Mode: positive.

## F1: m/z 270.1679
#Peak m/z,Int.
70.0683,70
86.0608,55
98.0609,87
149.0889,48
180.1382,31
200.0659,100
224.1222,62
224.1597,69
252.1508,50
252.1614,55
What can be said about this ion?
Tentative composition C14H24NO4+. Eluted at 14.6 min.

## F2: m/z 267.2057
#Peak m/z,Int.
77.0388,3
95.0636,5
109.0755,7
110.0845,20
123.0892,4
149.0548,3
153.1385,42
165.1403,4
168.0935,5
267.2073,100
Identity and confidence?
Tentative composition C15H27N2O2+. Estimated probability 0.68. Eluted at 14.6 min.
Peak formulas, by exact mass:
267.2073 C15H27N2O2+ precursor
153.1385 C9H17N2+
109.0755 C6H9N2+
77.0388 C6H5+

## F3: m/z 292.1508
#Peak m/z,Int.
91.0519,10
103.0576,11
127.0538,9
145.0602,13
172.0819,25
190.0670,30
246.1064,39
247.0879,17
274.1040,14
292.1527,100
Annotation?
Composition C14H23NNaO4+; not identified further. This ion alone may not settle the call. Eluted at 14.6 min.

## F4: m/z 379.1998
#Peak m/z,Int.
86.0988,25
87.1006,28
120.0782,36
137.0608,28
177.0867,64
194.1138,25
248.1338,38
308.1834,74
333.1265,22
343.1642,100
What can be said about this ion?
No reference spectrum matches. No formula scored well. Low-mass fragments fit 137.0608 C8H9O2+. Eluted at 14.6 min.

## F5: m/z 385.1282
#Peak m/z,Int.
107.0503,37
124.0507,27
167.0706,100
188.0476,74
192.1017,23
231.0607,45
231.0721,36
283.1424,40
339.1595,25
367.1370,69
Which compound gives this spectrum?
Tentative composition C21H21O7+. This ion alone may not settle the call. Eluted at 14.6 min.

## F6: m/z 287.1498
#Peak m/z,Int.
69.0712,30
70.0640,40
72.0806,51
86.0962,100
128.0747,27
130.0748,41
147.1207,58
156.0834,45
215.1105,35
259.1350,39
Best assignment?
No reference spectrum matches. No formula scored well. Low-mass fragments fit 86.0962 C5H12N+, 72.0806 C4H10N+, 70.0640 C4H8N+. Often a marker: 86.0962 (leucine or isoleucine immonium), 70.0640 (proline immonium); isomers are possible. Eluted at 14.6 min.

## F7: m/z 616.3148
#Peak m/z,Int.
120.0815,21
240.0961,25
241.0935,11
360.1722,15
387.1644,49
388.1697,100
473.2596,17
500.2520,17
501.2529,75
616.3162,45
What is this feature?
Likely formula C30H42N6O8 ([M+H]+, ion C30H43N6O8+). The selected precursor is its M+1 isotope peak. Estimated probability 0.85. Eluted at 14.7 min.

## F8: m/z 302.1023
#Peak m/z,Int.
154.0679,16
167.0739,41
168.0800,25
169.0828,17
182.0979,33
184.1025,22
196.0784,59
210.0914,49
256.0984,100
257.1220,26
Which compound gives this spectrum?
Tentative composition C16H16NO5+. Eluted at 14.7 min.

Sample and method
Source given for the study: vinegar
Instrument: Agilent 5977B,  TripleTOF5600
Material: commercial vinegar
Data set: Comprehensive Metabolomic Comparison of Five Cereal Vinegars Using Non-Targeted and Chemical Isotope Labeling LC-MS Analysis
